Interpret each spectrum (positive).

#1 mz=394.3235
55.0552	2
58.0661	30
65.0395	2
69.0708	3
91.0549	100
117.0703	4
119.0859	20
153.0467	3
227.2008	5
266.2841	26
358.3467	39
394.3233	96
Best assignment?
Tentative composition C25H45ClN+. Likely class: Benzene and substituted derivatives. Estimated probability 0.60. Retention time: 66 s. Energy setting: 40.
Peak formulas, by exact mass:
- 394.3233 C25H45ClN+ (precursor)
- 119.0859 C9H11+
- 91.0549 C7H7+
- 58.0661 C3H8N+

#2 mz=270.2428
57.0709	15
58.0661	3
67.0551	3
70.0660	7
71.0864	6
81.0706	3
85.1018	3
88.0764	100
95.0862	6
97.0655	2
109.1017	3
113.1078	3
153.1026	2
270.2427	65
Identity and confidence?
C16H32NO2+; most likely C16H31NO2 as [M+H]+. No structure assigned. Estimated probability 0.81. Retention time: 67 s. Energy setting: 40.
Peak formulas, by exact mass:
- 270.2427 C16H32NO2+ (precursor)
- 95.0862 C7H11+
- 88.0764 C4H10NO+
- 71.0864 C5H11+
- 70.0660 C4H8N+
- 57.0709 C4H9+

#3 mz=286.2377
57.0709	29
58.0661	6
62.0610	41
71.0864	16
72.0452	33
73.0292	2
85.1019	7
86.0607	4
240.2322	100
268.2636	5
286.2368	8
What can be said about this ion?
C16H32NO3+; most likely C16H31NO3 as [M+H]+. No structure assigned. Likely class: Carboxylic acids and derivatives. Estimated probability 0.87. The spectrum may be mixed. Retention time: 68 s. Energy setting: 40.
Peak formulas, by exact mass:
- 286.2368 C16H32NO3+ (precursor)
- 240.2322 C15H30NO+
- 86.0607 C4H8NO+
- 85.1019 C6H13+
- 72.0452 C3H6NO+
- 71.0864 C5H11+
- 62.0610 C2H8NO+
- 58.0661 C3H8N+
- 57.0709 C4H9+

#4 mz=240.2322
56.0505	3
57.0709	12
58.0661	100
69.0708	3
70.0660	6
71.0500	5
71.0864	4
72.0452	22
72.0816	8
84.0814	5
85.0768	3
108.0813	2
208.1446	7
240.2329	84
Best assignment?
C15H30NO+; most likely C15H29NO as [M+H]+. No structure assigned. Estimated probability 0.72. The spectrum may be mixed. Retention time: 70 s. Energy setting: 40.
Peak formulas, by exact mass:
- 240.2329 C15H30NO+ (precursor)
- 84.0814 C5H10N+
- 72.0816 C4H10N+
- 72.0452 C3H6NO+
- 71.0864 C5H11+
- 71.0500 C4H7O+
- 70.0660 C4H8N+
- 58.0661 C3H8N+
- 57.0709 C4H9+

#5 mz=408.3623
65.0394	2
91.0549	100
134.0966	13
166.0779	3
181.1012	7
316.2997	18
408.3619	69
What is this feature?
Candidate ion formulas, none certain: C29H46N+ (score 0.79, explains 84%). The first would be C29H45N as [M+H]+. Under C29H46N+: fragment formulas: 181.1012 C14H13+, 91.0549 C7H7+. Retention time: 71 s. Energy setting: 40.

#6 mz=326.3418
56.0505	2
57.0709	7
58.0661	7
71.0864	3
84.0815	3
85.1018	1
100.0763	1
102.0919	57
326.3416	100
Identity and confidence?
Tentatively 4-hexadecyl-4-methylmorpholin-4-ium, CCCCCCCCCCCCCCCC[N+]1(C)CCOCC1 or a related isomer (C21H44NO, [M]+). Estimated probability 0.64. Retention time: 71 s. Energy setting: 40.
Peak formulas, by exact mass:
- 326.3416 C21H44NO+ (precursor)
- 102.0919 C5H12NO+
- 84.0815 C5H10N+
- 71.0864 C5H11+
- 58.0661 C3H8N+
- 57.0709 C4H9+
Structure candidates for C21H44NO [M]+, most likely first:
- 4-hexadecyl-4-methylmorpholin-4-ium, CCCCCCCCCCCCCCCC[N+]1(C)CCOCC1, p=0.64
- something else, p=0.36

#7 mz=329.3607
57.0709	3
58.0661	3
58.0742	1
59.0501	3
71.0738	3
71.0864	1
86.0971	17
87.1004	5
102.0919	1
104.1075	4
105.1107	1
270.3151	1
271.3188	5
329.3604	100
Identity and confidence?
Small ions: 104.1075 C5H14NO+, 86.0971 C5H12N+, 71.0864 C5H11+, 59.0501 C3H7O+, 58.0661 C3H8N+, 57.0709 C4H9+. Retention time: 72 s. Energy setting: 40.

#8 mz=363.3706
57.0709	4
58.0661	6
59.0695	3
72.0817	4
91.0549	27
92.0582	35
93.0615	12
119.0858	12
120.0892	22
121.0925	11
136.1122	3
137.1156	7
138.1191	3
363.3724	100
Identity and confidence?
Small ions: 136.1122 C9H14N+, 119.0858 C9H11+, 91.0549 C7H7+, 72.0817 C4H10N+, 58.0661 C3H8N+, 57.0709 C4H9+. Retention time: 72 s. Energy setting: 40.

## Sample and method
Organism: Mus musculus
Mass spectrometer: Thermo Q Exactive Plus Orbitrap
Study design: Cardiac lipidome changes were profiled in mice after transverse aortic constriction (TAC) or sham surgery at 3 days, 2 weeks and 8 weeks. Hepatocyte-specific and cardiomyocyte-specific Fgf21 knockout mice at 8 weeks post-TAC were compared with floxed controls to separate endocrine from autocrine FGF21 effects.
Treatment: sham surgery (control)
Material: heart
Method: positive ion mode, reversed phase C18
Time: 8 weeks post-surgery
Genotype: Fgf21 floxed control (wild type)
Dataset: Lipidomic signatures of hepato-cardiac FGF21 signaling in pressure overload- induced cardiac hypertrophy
